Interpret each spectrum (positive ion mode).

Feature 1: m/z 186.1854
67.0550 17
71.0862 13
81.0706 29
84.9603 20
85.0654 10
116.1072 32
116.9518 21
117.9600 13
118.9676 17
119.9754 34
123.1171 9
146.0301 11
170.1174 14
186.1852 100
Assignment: C11H24NO+; most likely C11H23NO as [M+H]+. No structure assigned. RT 285 s.

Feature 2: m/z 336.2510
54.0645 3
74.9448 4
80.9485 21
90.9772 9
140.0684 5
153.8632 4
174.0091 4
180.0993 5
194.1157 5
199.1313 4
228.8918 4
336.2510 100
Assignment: Best ion formula, uncertain: C18H35NNaO3+. A better scan would help confirm this. RT 295 s.

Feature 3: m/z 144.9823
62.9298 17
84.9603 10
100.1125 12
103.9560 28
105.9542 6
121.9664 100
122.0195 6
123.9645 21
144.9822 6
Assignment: Likely inorganic or metal-containing ion. (p = 0.80). RT 302 s.

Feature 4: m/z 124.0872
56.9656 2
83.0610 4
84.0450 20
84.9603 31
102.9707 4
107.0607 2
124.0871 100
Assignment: Best ion formula, uncertain: C6H10N3+. A better scan would help confirm this. RT 299 s.

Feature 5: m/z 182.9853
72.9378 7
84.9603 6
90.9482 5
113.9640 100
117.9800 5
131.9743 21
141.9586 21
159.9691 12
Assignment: Likely inorganic or metal-containing ion. (p = 0.80). RT 281 s.

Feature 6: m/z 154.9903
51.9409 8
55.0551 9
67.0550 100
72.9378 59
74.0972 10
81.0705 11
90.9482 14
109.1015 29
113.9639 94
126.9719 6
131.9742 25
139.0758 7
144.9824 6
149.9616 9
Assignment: Reads as iron adduct ion (FeC4H7N2O+). (p = 0.94). RT 282 s.

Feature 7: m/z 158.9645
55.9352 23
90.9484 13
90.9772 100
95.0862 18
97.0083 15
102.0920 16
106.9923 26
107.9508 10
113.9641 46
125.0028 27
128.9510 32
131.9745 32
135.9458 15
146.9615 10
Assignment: Likely inorganic or metal-containing ion. A better scan would help confirm this. (p = 0.78). RT 301 s.

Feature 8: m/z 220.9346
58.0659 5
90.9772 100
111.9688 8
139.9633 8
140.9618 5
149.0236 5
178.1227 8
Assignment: Likely inorganic or metal-containing ion. (p = 0.80). RT 281 s.

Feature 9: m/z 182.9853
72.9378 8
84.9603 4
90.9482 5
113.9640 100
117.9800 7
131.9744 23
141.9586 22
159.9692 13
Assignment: Likely inorganic or metal-containing ion. (p = 0.80). RT 302 s.

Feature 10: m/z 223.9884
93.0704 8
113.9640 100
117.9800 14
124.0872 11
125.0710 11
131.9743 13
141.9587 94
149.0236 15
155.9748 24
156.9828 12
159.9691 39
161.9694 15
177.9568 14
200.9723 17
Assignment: Likely inorganic or metal-containing ion. (p = 0.80). RT 306 s.

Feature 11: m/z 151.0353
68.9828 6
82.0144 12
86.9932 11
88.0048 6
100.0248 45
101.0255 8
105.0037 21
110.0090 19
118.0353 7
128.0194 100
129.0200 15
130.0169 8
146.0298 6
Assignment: Reads as magnesium adduct ion (MgC5H7N2O2+). (p = 0.79). RT 286 s.

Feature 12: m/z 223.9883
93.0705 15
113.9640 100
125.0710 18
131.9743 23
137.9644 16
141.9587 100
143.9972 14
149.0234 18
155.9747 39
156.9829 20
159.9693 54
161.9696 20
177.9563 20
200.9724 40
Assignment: Likely inorganic or metal-containing ion. (p = 0.80). RT 290 s.

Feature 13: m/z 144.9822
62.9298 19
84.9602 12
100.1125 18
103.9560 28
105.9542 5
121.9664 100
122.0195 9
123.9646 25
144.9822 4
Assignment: Likely inorganic or metal-containing ion. (p = 0.80). RT 288 s.

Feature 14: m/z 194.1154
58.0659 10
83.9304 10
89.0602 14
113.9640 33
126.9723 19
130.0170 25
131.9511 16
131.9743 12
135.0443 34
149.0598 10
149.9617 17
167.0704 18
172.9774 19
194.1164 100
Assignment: Likely inorganic or metal-containing ion. A better scan would help confirm this. (p = 0.78). RT 302 s.

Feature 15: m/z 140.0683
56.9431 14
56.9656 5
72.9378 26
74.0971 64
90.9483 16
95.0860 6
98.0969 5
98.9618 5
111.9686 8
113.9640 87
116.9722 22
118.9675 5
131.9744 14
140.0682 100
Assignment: No confident match or formula. RT 287 s.

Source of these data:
MS platform: Q Exactive
Study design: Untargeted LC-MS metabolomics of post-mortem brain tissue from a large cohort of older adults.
This injection: run type: blank
Data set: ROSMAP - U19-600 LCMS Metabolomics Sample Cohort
